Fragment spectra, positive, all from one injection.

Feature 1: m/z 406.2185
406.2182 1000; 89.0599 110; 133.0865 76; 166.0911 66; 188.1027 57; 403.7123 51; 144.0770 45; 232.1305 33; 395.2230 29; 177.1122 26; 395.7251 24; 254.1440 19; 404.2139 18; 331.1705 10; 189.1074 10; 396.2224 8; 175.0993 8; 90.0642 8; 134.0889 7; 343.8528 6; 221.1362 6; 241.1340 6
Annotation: Likely magnesium adduct ion: MgC16H35N4O4Cl+. Confidence 0.51. Elutes at 3.2 min.

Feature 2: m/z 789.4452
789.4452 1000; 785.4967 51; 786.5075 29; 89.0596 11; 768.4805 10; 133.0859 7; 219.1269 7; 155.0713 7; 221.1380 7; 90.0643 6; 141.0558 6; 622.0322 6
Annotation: Ion formula probably C34H70NaO18+. This ion alone may not settle the call. Elutes at 3.2 min.

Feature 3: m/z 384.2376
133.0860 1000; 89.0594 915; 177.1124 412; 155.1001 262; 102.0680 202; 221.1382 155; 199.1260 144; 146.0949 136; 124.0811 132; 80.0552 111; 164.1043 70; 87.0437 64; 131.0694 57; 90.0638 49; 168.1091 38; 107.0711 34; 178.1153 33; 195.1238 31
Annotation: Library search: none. Tentative formulas, best first: C20H34NO6+ (score 0.58, explains 61%). Under C20H34NO6+: peaks explained: 221.1382 C10H21O5+, 177.1124 C8H17O4+, 133.0860 C6H13O3+, 131.0694 C6H11O3+, 89.0594 C4H9O2+, 87.0437 C4H7O2+. Elutes at 3.2 min.

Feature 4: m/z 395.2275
89.0598 1000 = C4H9O2+; 133.0853 672 = C6H13O3+; 166.0909 404; 177.1117 377 = C8H17O4+; 144.0770 277; 188.1036 199; 221.1414 128; 232.1292 112; 124.0815 87; 210.1172 86; 395.2318 82; 145.0807 70; 208.1277 63; 155.1020 61; 175.0942 60; 87.0461 60; 102.0675 51; 199.1268 49; 146.0933 48; 91.0667 39; 178.1140 37; 217.0898 34
Annotation: Ion formula probably C18H35O9+. This ion alone may not settle the call. Confidence 0.54. Elutes at 3.2 min.

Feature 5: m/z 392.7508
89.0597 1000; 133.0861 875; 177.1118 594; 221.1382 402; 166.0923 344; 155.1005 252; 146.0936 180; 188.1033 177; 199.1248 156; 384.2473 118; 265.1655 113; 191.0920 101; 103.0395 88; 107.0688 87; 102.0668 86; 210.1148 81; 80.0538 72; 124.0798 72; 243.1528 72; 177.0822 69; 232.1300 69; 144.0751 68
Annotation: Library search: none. No confident formula. Small ions: 133.0861 C6H13O3+, 103.0395 C4H7O3+, 89.0597 C4H9O2+. Often a marker: 133.0861 (polyethylene glycol unit), 89.0597 (polyethylene glycol unit); isomers are possible. Elutes at 3.2 min.

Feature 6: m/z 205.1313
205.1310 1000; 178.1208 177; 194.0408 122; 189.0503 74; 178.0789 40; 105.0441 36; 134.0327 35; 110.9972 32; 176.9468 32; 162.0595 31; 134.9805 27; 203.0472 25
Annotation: Composition C10H18N2NaO+; not identified further. This scan alone may not settle the call. Elutes at 3.3 min.

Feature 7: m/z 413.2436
89.0591 1000; 133.0858 832; 221.1392 590; 199.1274 399; 177.1113 381; 155.0979 337; 102.0675 253; 124.0827 250; 87.0445 246 = C4H7O2+; 406.2468 211; 243.1583 171 = C13H23O4+; 168.1084 149; 80.0547 99; 265.1625 91; 283.1725 72; 411.1956 68; 195.0198 62; 134.0870 60; 362.2238 57; 147.1208 56; 304.2032 56; 222.1373 55
Annotation: Ion formula probably C24H33N2O4+. Confidence 0.58. Elutes at 3.3 min.

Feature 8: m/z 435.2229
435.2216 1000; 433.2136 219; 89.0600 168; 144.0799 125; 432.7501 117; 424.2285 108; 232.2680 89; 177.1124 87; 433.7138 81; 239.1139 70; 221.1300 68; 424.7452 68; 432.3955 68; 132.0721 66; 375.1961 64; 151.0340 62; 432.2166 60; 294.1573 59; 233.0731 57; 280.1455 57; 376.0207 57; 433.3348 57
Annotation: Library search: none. No confident formula. Small ions: 144.0799 C10H10N+, 89.0600 C4H9O2+. Often a marker: 89.0600 (polyethylene glycol unit); isomers are possible. Elutes at 3.3 min.

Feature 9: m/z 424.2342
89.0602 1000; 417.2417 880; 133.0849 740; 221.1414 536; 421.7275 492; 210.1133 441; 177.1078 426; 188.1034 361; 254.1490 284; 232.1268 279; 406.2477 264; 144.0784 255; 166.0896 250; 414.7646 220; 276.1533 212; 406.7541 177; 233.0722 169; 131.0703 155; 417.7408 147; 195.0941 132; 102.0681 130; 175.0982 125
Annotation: Ion formula probably C22H34NO7+. This scan alone may not settle the call. Elutes at 3.3 min.

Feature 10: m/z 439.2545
89.0594 1000 = C4H9O2+; 133.0859 784 = C6H13O3+; 177.1121 475 = C8H17O4+; 166.0902 384; 144.0774 317; 188.1034 264; 221.1384 196 = C10H21O5+; 210.1185 139; 232.1305 130; 155.1002 125; 199.1268 104; 428.2620 80; 243.1508 77; 439.2515 70 = precursor; 175.0958 64 = C8H15O4+; 102.0654 59; 134.0898 58; 283.1813 56; 309.1902 54 = C14H29O7+; 131.0687 44; 80.0535 43; 254.1435 42
Annotation: Ion formula probably C20H39O10+. This ion alone may not settle the call. Confidence 0.53. Elutes at 3.3 min.

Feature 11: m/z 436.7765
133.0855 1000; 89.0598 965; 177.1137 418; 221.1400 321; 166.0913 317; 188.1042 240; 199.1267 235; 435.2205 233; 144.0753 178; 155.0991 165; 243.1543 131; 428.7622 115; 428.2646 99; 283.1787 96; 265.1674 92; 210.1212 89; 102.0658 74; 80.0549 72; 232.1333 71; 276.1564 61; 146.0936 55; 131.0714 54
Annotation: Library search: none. No confident formula. Small ions: 102.0658 C3H8N3O+, 89.0598 C4H9O2+. Often a marker: 89.0598 (polyethylene glycol unit); isomers are possible. Elutes at 3.3 min.

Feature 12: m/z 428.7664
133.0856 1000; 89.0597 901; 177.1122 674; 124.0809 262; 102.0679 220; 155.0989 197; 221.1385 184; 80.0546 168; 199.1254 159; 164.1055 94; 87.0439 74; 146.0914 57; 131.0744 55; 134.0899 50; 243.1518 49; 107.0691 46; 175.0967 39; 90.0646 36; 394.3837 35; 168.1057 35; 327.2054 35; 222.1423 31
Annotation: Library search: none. No confident formula. Small ions: 146.0914 C5H12N3O2+, 89.0597 C4H9O2+, 87.0439 C4H7O2+. Often a marker: 89.0597 (polyethylene glycol unit); isomers are possible. Elutes at 3.3 min.

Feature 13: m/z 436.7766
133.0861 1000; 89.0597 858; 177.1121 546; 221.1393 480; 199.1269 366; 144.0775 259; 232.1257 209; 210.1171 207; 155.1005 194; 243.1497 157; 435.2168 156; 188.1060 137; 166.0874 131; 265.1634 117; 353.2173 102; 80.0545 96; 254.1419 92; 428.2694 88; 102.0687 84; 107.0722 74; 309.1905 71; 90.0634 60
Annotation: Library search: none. No confident formula. Small ions: 133.0861 C6H13O3+, 89.0597 C4H9O2+. Often a marker: 133.0861 (polyethylene glycol unit), 89.0597 (polyethylene glycol unit); isomers are possible. Elutes at 3.3 min.

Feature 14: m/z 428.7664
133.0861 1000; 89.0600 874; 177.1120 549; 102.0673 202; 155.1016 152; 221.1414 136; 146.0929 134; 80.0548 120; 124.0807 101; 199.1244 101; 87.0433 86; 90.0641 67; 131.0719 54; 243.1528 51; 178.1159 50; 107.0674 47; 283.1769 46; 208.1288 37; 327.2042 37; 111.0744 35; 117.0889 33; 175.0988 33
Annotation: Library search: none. No confident formula. Small ions: 133.0861 C6H13O3+, 89.0600 C4H9O2+, 87.0433 C4H7O2+. Often a marker: 133.0861 (polyethylene glycol unit), 89.0600 (polyethylene glycol unit); isomers are possible. Elutes at 3.3 min.

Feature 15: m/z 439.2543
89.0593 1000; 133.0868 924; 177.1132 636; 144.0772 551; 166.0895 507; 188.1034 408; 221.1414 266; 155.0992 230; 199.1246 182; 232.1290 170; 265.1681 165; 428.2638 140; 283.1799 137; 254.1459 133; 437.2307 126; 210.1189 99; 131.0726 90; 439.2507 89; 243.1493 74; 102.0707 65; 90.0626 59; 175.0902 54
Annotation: Ion formula probably C20H39O10+. This ion alone may not settle the call. Elutes at 3.3 min.

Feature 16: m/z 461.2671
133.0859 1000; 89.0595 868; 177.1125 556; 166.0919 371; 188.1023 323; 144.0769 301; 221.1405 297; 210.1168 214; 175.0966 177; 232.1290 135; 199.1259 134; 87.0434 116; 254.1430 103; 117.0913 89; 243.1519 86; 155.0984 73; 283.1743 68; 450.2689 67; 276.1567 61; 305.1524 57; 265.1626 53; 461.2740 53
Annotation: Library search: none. No confident formula. Small ions: 133.0859 C6H13O3+, 117.0913 C6H13O2+, 89.0595 C4H9O2+, 87.0434 C4H7O2+. Often a marker: 133.0859 (polyethylene glycol unit), 89.0595 (polyethylene glycol unit); isomers are possible. Elutes at 3.4 min.

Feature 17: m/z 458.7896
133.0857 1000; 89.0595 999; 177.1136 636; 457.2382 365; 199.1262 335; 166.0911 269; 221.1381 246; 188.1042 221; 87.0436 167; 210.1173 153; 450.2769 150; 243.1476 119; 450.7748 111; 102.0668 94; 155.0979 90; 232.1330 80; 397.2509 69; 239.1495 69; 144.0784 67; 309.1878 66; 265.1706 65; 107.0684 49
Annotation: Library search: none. No confident formula. Small ions: 89.0595 C4H9O2+, 87.0436 C4H7O2+. Often a marker: 89.0595 (polyethylene glycol unit); isomers are possible. Elutes at 3.4 min.

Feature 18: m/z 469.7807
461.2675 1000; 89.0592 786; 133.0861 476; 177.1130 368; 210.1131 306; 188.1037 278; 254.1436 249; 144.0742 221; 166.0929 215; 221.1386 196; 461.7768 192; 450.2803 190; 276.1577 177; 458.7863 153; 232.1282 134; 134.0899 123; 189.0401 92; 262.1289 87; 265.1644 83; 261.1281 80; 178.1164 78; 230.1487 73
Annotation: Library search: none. No confident formula. Small ions: 133.0861 C6H13O3+, 89.0592 C4H9O2+. Often a marker: 133.0861 (polyethylene glycol unit), 89.0592 (polyethylene glycol unit); isomers are possible. Elutes at 3.4 min.

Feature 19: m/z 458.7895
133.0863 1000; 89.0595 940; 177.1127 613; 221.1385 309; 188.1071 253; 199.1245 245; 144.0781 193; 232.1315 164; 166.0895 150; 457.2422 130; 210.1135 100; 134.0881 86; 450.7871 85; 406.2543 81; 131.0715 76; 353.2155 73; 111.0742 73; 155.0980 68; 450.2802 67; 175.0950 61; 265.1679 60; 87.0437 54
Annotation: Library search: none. No confident formula. Small ions: 133.0863 C6H13O3+, 89.0595 C4H9O2+, 87.0437 C4H7O2+. Often a marker: 133.0863 (polyethylene glycol unit), 89.0595 (polyethylene glycol unit); isomers are possible. Elutes at 3.4 min.

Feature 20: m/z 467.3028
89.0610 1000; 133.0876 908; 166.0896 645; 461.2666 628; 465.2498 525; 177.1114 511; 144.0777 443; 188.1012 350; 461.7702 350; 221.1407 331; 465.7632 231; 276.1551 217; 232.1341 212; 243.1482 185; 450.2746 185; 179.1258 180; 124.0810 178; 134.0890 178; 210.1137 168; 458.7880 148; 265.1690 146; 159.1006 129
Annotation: Ion formula probably C26H43O7+. This scan alone may not settle the call. Some main peaks are unassigned, so the spectrum may be mixed. Elutes at 3.4 min.

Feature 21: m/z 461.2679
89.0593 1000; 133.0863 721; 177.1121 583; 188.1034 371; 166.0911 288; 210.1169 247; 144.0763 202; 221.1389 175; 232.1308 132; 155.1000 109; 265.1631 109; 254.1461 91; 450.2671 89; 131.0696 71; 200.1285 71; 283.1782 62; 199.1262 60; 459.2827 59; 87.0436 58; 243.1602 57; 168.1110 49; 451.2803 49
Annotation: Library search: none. No confident formula. Small ions: 133.0863 C6H13O3+, 89.0593 C4H9O2+, 87.0436 C4H7O2+. Often a marker: 133.0863 (polyethylene glycol unit), 89.0593 (polyethylene glycol unit); isomers are possible. Elutes at 3.4 min.

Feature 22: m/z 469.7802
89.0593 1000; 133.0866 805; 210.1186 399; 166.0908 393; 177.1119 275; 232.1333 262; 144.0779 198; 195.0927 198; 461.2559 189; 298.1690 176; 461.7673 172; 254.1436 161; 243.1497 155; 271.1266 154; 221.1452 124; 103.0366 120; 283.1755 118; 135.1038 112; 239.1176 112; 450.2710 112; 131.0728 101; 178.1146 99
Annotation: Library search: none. No confident formula. Small ions: 133.0866 C6H13O3+, 89.0593 C4H9O2+. Often a marker: 133.0866 (polyethylene glycol unit), 89.0593 (polyethylene glycol unit); isomers are possible. Elutes at 3.4 min.

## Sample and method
Sample origin: Homo sapiens
Acquired on: maXis impact HD
Sample: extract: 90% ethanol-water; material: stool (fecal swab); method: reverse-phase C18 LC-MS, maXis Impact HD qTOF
Dataset: American Gut Phase 1 - Metabolomics
